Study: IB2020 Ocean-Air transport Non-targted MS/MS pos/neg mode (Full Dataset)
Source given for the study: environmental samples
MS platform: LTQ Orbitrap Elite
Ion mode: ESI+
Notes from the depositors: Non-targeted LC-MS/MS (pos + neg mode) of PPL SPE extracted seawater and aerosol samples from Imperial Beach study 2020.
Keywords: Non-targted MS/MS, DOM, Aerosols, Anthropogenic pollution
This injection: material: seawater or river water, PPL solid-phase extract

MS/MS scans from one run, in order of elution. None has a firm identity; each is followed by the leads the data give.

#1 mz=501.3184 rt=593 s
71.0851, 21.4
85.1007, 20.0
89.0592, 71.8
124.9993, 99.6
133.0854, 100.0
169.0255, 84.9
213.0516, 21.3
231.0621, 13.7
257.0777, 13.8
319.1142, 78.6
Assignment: Tentatively CCCCCCCCCCCCCOCCOCCOCCOCCOCCOP(=O)(O)O or a related isomer (C23H49O9P, [M+H]+). Class: Organic phosphoric acids and derivatives. Estimated probability 0.51.
Ranked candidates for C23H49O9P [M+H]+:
CCCCCCCCCCCCCOCCOCCOCCOCCOCCOP(=O)(O)O, p=21%
none of these, p=79%
Assigned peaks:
319.1142 = C10H24O9P+ (C13H26 lost)
257.0777 = C8H18O7P+
231.0621 = C6H16O7P+
213.0516 = C6H14O6P+
169.0255 = C4H10O5P+
124.9993 = C2H6O4P+
89.0592 = C4H9O2+
85.1007 = C6H13+
71.0851 = C5H11+

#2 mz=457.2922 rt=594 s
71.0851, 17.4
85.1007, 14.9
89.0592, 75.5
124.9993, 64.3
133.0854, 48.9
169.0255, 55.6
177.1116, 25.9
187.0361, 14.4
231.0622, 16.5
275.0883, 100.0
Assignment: Tentatively CCCCCCCCCCCCCOCCOCCOCCOCCOP(=O)(O)O or a related isomer (C21H45O8P, [M+H]+). Class: Organic phosphoric acids and derivatives. Estimated probability 0.51.
Ranked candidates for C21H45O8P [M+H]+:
CCCCCCCCCCCCCOCCOCCOCCOCCOP(=O)(O)O, p=32%
CC(C)CCCCCCCCCCOCCOCCOCCOCCOP(=O)(O)O (in silico), p=3%
none of these, p=65%
Assigned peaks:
275.0883 = C8H20O8P+ (C13H26 lost)
231.0622 = C6H16O7P+
187.0361 = C4H12O6P+
177.1116 = C8H17O4+
169.0255 = C4H10O5P+
124.9993 = C2H6O4P+
89.0592 = C4H9O2+
85.1007 = C6H13+
71.0851 = C5H11+

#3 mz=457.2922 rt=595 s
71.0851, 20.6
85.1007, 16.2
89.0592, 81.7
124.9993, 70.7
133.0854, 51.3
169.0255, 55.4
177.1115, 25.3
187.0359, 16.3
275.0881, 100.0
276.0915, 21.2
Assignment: Tentatively CCCCCCCCCCCCCOCCOCCOCCOCCOP(=O)(O)O or a related isomer (C21H45O8P, [M+H]+). Class: Organic phosphoric acids and derivatives. Estimated probability 0.51.
Ranked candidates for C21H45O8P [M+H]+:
CCCCCCCCCCCCCOCCOCCOCCOCCOP(=O)(O)O, p=32%
CC(C)CCCCCCCCCCOCCOCCOCCOCCOP(=O)(O)O (in silico), p=3%
none of these, p=65%
Assigned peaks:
275.0881 = C8H20O8P+ (C13H26 lost)
187.0359 = C4H12O6P+
177.1115 = C8H17O4+
169.0255 = C4H10O5P+
124.9993 = C2H6O4P+
89.0592 = C4H9O2+
85.1007 = C6H13+
71.0851 = C5H11+

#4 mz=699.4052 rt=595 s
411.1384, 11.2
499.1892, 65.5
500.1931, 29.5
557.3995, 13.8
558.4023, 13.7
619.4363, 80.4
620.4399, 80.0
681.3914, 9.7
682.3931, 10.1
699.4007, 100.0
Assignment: Tentatively CCCCCCCCCCCCCOCCOCCOCCOCCOCCOCCOCCOCCOCCOP(=O)(O)O or a related isomer (C31H65O13P, [M+Na]+). Estimated probability 0.54.
Ranked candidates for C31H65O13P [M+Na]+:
CCCCCCCCCCCCCOCCOCCOCCOCCOCCOCCOCCOCCOCCOP(=O)(O)O, p=54%
none of these, p=46%
Assigned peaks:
699.4007 = precursor
681.3914 = C31H63NaO12P+ (H2O lost)
619.4363 = C31H64NaO10+ (HPO3 lost)
557.3995 = C29H58NaO8+ (C2H7O5P lost)
499.1892 = C18H37NaO12P+
411.1384 = C14H29NaO10P+

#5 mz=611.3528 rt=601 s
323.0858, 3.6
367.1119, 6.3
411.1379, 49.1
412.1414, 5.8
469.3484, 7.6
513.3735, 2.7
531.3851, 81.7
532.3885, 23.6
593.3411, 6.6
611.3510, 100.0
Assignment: Ion formula probably C27H57NaO11P+. Estimated probability 0.60.
Ranked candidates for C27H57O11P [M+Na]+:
CCCCCCCCCCCCCOCCOCCOCCOCCOCCOCCOCCOP(=O)(O)O (in silico), p=14%
none of these, p=86%
Assigned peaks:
611.3510 = precursor
593.3411 = C27H55NaO10P+ (H2O lost)
531.3851 = C27H56NaO8+ (HPO3 lost)
469.3484 = C25H50NaO6+ (C2H7O5P lost)
411.1379 = C14H29NaO10P+
367.1119 = C12H25NaO9P+
323.0858 = C10H21NaO8P+

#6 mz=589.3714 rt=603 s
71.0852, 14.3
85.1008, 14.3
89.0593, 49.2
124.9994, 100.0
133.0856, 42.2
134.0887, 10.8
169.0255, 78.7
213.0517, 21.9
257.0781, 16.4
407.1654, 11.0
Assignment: Likely formula C27H57O11P ([M+H]+, ion C27H58O11P+). Class: Organic phosphoric acids and derivatives. Estimated probability 0.79.
Ranked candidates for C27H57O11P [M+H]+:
CCCCCCCCCCCCCOCCOCCOCCOCCOCCOCCOCCOP(=O)(O)O (in silico), p=6%
CC(C)CCCCCCCCCCOCCOCCOCCOCCOCCOCCOCCOP(=O)(O)O (in silico), p=4%
none of these, p=90%
Assigned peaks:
407.1654 = C14H32O11P+ (C13H26 lost)
257.0781 = C8H18O7P+
213.0517 = C6H14O6P+
169.0255 = C4H10O5P+
124.9994 = C2H6O4P+
89.0593 = C4H9O2+
85.1008 = C6H13+
71.0852 = C5H11+

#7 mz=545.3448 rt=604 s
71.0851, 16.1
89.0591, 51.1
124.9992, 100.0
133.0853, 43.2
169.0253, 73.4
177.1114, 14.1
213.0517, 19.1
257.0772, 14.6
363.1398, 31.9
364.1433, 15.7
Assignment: Tentatively CCCCCCCCCCCCCOCCOCCOCCOCCOCCOCCOP(=O)(O)O or a related isomer (C25H53O10P, [M+H]+). Class: Organic phosphoric acids and derivatives. Estimated probability 0.50.
Ranked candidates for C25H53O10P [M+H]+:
CCCCCCCCCCCCCOCCOCCOCCOCCOCCOCCOP(=O)(O)O, p=18%
CC(C)CCCCCCCCCCOCCOCCOCCOCCOCCOCCOP(=O)(O)O, p=8%
none of these, p=74%
Assigned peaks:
363.1398 = C12H28O10P+ (C13H26 lost)
257.0772 = C8H18O7P+
213.0517 = C6H14O6P+
177.1114 = C8H17O4+
169.0253 = C4H10O5P+
124.9992 = C2H6O4P+
89.0591 = C4H9O2+
71.0851 = C5H11+

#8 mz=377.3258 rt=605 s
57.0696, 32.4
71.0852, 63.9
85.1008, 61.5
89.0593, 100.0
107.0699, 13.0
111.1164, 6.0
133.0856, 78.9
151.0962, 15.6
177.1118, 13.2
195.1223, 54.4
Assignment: Tentatively 2-[2-[2-(2-tridecoxyethoxy)ethoxy]ethoxy]ethanol, CCCCCCCCCCCCCOCCOCCOCCOCCO or a related isomer (C21H44O5, [M+H]+). Class: Organooxygen compounds. Estimated probability 0.58.
Ranked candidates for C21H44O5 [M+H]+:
2-[2-[2-(2-tridecoxyethoxy)ethoxy]ethoxy]ethanol, CCCCCCCCCCCCCOCCOCCOCCOCCO, p=58%
none of these, p=42%
Assigned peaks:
195.1223 = C8H19O5+ (C13H26 lost)
151.0962 = C6H15O4+
111.1164 = C8H15+
107.0699 = C4H11O3+
85.1008 = C6H13+
71.0852 = C5H11+
57.0696 = C4H9+

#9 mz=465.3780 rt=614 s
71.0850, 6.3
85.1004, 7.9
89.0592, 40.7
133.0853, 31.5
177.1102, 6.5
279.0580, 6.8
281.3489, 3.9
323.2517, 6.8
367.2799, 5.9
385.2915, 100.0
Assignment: Ion formula C25H53O7+; adduct and structure open. This scan alone may not settle the call.

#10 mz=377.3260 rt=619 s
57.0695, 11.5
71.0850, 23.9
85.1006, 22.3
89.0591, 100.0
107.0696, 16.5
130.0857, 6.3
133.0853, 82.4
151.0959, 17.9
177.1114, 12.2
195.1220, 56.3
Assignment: Tentatively 2-[2-[2-(2-tridecoxyethoxy)ethoxy]ethoxy]ethanol, CCCCCCCCCCCCCOCCOCCOCCOCCO or a related isomer (C21H44O5, [M+H]+). Class: Organooxygen compounds. Estimated probability 0.58.
Ranked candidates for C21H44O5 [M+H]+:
2-[2-[2-(2-tridecoxyethoxy)ethoxy]ethoxy]ethanol, CCCCCCCCCCCCCOCCOCCOCCOCCO, p=58%
none of these, p=42%
Assigned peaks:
195.1220 = C8H19O5+ (C13H26 lost)
151.0959 = C6H15O4+
107.0696 = C4H11O3+
85.1006 = C6H13+
71.0850 = C5H11+
57.0695 = C4H9+

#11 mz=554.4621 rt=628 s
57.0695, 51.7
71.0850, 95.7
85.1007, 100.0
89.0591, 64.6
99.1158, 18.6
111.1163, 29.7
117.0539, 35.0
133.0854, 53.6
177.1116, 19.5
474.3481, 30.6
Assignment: Tentatively CCCCCCCCCCCCCCCOCCOCCOCCOCCOCCOCCOCCO or a related isomer (C29H60O8, [M+NH4]+). Class: Organooxygen compounds. Estimated probability 0.59.
Ranked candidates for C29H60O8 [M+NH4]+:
CCCCCCCCCCCCCCCOCCOCCOCCOCCOCCOCCOCCO, p=59%
none of these, p=41%
Assigned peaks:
117.0539 = C5H9O3+
111.1163 = C8H15+
99.1158 = C7H15+
85.1007 = C6H13+
71.0850 = C5H11+
57.0695 = C4H9+

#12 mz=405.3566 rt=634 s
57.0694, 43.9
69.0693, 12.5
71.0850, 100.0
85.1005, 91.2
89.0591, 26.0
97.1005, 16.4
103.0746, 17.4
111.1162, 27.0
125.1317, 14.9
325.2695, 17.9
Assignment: Likely formula C23H48O5 ([M+H]+, ion C23H49O5+). Estimated probability 0.79.
Assigned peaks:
125.1317 = C9H17+
111.1162 = C8H15+
103.0746 = C5H11O2+
97.1005 = C7H13+
85.1005 = C6H13+
71.0850 = C5H11+
69.0693 = C5H9+
57.0694 = C4H9+

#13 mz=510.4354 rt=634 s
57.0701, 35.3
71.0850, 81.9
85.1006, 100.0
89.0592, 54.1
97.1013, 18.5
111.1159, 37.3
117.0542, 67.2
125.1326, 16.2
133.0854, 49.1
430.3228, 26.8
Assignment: Tentatively CCCCCCCCCCCCCCCOCCOCCOCCOCCOCCOCCO or a related isomer (C27H56O7, [M+NH4]+). Class: Organooxygen compounds. Estimated probability 0.51.
Ranked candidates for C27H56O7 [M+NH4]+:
CCCCCCCCCCCCCCCOCCOCCOCCOCCOCCOCCO, p=10%
CCCCCCCCCCCCCCOCCOCCOCCOCCOCCOCCOC (in silico), p=3%
CCCCCCCCCCCCCOCC(C)OCC(C)OCCOCCOCCOCCO, p=3%
none of these, p=84%
Assigned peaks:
125.1326 = C9H17+
117.0542 = C5H9O3+
111.1159 = C8H15+
97.1013 = C7H13+
85.1006 = C6H13+
71.0850 = C5H11+
57.0701 = C4H9+

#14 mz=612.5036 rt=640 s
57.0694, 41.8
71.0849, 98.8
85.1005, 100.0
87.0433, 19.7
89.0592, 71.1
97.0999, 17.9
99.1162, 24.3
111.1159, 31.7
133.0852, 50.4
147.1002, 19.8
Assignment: Tentatively CCCCCCCCCCCCCCCCOCCOCCOCCOCCOCCOCCOCCOCCO or a related isomer (C32H66O9, [M+NH4]+). Class: Organooxygen compounds. Estimated probability 0.52.
Ranked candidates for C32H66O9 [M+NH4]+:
CCCCCCCCCCCCCOCC(C)OCC(C)OCC(C)OCCOCCOCCOCCOCCO, p=16%
CCCCCCCCCCCCCOCCOCCOCCOCCOCCOCCOCCOCCOC(C)C, p=10%
CCCCCCCCCCCCCCCCOCCOCCOCCOCCOCCOCCOCCOCCO, p=6%
none of these, p=68%
Assigned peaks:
147.1002 = C7H15O3+
111.1159 = C8H15+
99.1162 = C7H15+
97.0999 = C7H13+
87.0433 = C4H7O2+
85.1005 = C6H13+
71.0849 = C5H11+
57.0694 = C4H9+

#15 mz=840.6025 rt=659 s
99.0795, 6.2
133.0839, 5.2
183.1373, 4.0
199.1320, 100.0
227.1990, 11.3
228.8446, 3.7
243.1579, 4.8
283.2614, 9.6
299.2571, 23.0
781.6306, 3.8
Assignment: Ion formula probably C41H87NNaO14+. This ion alone may not settle the call. Estimated probability 0.62.
Assigned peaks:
299.2571 = C18H35O3+
283.2614 = C18H35O2+
243.1579 = C13H23O4+
227.1990 = C14H27O2+
199.1320 = C11H19O3+
99.0795 = C6H11O+

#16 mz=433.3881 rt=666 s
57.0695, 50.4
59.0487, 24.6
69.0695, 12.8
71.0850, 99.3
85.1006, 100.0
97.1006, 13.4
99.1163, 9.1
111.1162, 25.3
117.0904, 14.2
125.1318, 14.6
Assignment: Likely formula C25H52O5 ([M+H]+, ion C25H53O5+). Class: Organooxygen compounds. Estimated probability 0.86.
Ranked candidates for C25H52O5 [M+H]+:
CCCCCCCCCCCCCOCC(C)OCC(C)OCC(C)OCC(C)O (in silico), p=16%
none of these, p=84%
Assigned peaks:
125.1318 = C9H17+
117.0904 = C6H13O2+
111.1162 = C8H15+
99.1163 = C7H15+
97.1006 = C7H13+
85.1006 = C6H13+
71.0850 = C5H11+
69.0695 = C5H9+
59.0487 = C3H7O+
57.0695 = C4H9+

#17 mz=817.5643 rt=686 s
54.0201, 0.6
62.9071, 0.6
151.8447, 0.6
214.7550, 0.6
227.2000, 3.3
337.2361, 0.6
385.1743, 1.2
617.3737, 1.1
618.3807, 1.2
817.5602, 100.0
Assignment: Ion formula C42H82NaO13+; adduct and structure open. This ion alone may not settle the call.

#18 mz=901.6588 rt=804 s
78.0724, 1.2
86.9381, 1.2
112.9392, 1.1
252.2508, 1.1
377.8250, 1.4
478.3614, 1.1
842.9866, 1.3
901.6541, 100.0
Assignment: Ion formula probably C48H94NaO13+. This ion alone may not settle the call.

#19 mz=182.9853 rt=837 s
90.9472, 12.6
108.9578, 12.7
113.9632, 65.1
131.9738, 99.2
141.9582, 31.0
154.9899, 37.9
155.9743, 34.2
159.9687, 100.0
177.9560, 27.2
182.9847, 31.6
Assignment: Likely inorganic or metal-containing ion. Estimated probability 0.80.

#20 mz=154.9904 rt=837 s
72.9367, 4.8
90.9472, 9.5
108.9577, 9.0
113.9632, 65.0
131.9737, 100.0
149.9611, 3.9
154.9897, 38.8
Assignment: Likely inorganic or metal-containing ion. Estimated probability 0.80.

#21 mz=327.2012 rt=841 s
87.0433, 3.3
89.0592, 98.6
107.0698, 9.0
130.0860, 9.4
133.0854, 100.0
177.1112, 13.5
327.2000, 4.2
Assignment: Likely heptaethylene glycol, OCCOCCOCCOCCOCCOCCOCCO or a close isomer (C14H30O8, [M+H]+). Estimated probability 0.80.
Ranked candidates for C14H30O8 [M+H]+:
heptaethylene glycol, OCCOCCOCCOCCOCCOCCOCCO, p=44%
none of these, p=56%
Assigned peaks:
327.2000 = precursor
177.1112 = C8H17O4+ (C6H14O4 lost)
107.0698 = C4H11O3+
89.0592 = C4H9O2+

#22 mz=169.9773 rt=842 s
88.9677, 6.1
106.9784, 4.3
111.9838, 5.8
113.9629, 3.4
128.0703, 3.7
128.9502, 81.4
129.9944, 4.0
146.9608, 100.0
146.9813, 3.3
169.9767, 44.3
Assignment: Likely inorganic or metal-containing ion. Estimated probability 0.80.

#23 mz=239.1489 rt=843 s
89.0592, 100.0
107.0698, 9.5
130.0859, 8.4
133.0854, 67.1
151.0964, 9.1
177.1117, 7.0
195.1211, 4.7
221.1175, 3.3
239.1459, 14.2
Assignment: Likely pentaethylene glycol, OCCOCCOCCOCCOCCO or a close isomer (C10H22O6, [M+H]+). Class: Organooxygen compounds. Estimated probability 0.81.
Ranked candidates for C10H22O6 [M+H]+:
pentaethylene glycol, OCCOCCOCCOCCOCCO, p=45%
none of these, p=55%
Assigned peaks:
239.1459 = precursor
195.1211 = C8H19O5+ (C2H4O lost)
177.1117 = C8H17O4+ (C2H6O2 lost)
151.0964 = C6H15O4+ (C4H8O2 lost)
107.0698 = C4H11O3+ (C6H12O3 lost)
89.0592 = C4H9O2+ (C6H14O4 lost)

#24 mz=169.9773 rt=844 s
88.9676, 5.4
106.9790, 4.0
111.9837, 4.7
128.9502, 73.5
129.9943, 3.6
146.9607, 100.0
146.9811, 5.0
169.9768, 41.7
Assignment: Likely inorganic or metal-containing ion. Estimated probability 0.80.

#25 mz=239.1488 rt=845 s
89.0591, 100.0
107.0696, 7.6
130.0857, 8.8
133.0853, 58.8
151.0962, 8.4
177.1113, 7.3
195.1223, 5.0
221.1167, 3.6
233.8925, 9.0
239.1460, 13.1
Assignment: Likely pentaethylene glycol, OCCOCCOCCOCCOCCO or a close isomer (C10H22O6, [M+H]+). Class: Organooxygen compounds. Estimated probability 0.80.
Ranked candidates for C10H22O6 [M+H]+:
pentaethylene glycol, OCCOCCOCCOCCOCCO, p=44%
none of these, p=56%
Assigned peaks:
239.1460 = precursor
195.1223 = C8H19O5+ (C2H4O lost)
177.1113 = C8H17O4+ (C2H6O2 lost)
151.0962 = C6H15O4+ (C4H8O2 lost)
107.0696 = C4H11O3+ (C6H12O3 lost)
89.0591 = C4H9O2+ (C6H14O4 lost)

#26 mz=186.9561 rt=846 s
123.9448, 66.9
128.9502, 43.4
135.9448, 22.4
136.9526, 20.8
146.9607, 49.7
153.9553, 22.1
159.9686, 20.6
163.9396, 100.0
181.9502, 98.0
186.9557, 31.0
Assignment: Likely inorganic or metal-containing ion. Estimated probability 0.80.

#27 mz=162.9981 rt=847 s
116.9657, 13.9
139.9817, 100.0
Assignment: Likely inorganic or metal-containing ion. This scan alone may not settle the call. Estimated probability 0.78.

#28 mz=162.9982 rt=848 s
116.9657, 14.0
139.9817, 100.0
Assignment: Likely inorganic or metal-containing ion. This scan alone may not settle the call. Estimated probability 0.78.

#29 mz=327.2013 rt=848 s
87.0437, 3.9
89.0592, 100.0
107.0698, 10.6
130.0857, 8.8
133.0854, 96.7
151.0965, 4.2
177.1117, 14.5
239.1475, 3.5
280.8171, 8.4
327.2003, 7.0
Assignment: Tentatively heptaethylene glycol, OCCOCCOCCOCCOCCOCCOCCO (C14H30O8, [M+H]+). Class: Organooxygen compounds. Estimated probability 0.55.
Ranked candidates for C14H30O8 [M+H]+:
heptaethylene glycol, OCCOCCOCCOCCOCCOCCOCCO, p=55%
none of these, p=45%
Assigned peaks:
327.2003 = precursor
177.1117 = C8H17O4+ (C6H14O4 lost)
151.0965 = C6H15O4+ (C8H16O4 lost)
107.0698 = C4H11O3+
89.0592 = C4H9O2+

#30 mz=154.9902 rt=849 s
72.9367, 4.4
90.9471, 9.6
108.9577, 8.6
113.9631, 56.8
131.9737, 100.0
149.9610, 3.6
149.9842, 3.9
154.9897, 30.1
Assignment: Likely inorganic or metal-containing ion. Estimated probability 0.80.

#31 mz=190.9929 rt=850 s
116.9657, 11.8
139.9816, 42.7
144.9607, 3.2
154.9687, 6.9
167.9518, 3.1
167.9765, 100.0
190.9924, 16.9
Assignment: Likely inorganic or metal-containing ion. Estimated probability 0.80.

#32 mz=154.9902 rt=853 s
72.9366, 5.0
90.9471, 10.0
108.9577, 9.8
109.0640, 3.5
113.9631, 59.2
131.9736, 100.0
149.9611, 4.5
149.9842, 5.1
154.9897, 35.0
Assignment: Likely inorganic or metal-containing ion. Estimated probability 0.80.

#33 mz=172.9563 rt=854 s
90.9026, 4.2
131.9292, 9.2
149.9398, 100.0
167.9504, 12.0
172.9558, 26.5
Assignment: Likely inorganic or metal-containing ion. Estimated probability 0.80.

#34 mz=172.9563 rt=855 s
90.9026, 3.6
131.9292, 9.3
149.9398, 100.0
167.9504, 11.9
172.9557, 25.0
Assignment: Likely inorganic or metal-containing ion. Estimated probability 0.80.
